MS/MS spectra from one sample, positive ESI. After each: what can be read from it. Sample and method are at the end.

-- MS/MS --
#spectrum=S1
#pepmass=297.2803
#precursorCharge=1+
269.034 / 999
247.242 / 606 "C18H31+ loss of CH6O2"
135.117 / 741 "C10H15+ loss of C9H22O2"
121.102 / 545 "C9H13+ loss of C10H24O2"
97.102 / 562 "C7H13+"
95.086 / 555 "C7H11+"
83.086 / 677 "C6H11+"
81.071 / 424 "C6H9+"
69.071 / 660 "C5H9+"
57.071 / 389 "C4H9+"
Call: The ion is C19H37O2+. Confidence 1.00. tR 2.2 min.

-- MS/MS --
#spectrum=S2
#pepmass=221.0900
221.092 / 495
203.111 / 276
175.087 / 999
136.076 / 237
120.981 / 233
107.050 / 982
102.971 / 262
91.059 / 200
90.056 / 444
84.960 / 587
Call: Low-mass fragments fit 107.050 C7H7O+, 90.056 C3H8NO2+. No formula scored well. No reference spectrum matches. tR 2.2 min.

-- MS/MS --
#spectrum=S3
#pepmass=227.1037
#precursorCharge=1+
227.104 / 62 "C10H15N2O4+ (precursor)"
209.092 / 999 "C10H13N2O3+ loss of H2O"
209.045 / 37
181.097 / 671 "C9H13N2O2+ loss of CH2O2"
181.050 / 52 "C9H9O4+ loss of CH6N2"
135.044 / 34
99.045 / 32
84.045 / 124 "C4H6NO+ loss of C6H9NO3"
70.066 / 752 "C4H8N+ loss of C6H7NO4"
Call: Tentatively Cyclo(Pro-Glu), O=C(O)CCC1NC(=O)C2CCCN2C1=O or a related isomer (C10H14N2O4, [M+H]+). Confidence 0.59. tR 2.2 min.
Candidates for C10H14N2O4 [M+H]+, with the chance of each: 0.59 Cyclo(Pro-Glu), O=C(O)CCC1NC(=O)C2CCCN2C1=O; 0.04 PyroGlu-Pro, O=C1CCC(C(=O)N2CCCC2C(=O)O)N1; 0.03 O=C(O)C1CCC(=O)N1C(=O)C1CCCN1; 0.34 something else

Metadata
Sample origin: Streptomyces coelicolor
Mass spectrometer: Diones UltiMate 3000
Preparation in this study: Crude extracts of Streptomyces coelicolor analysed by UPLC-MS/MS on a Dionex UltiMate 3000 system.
Title: Streptomyces data August 2019
Tags: Streptomyces
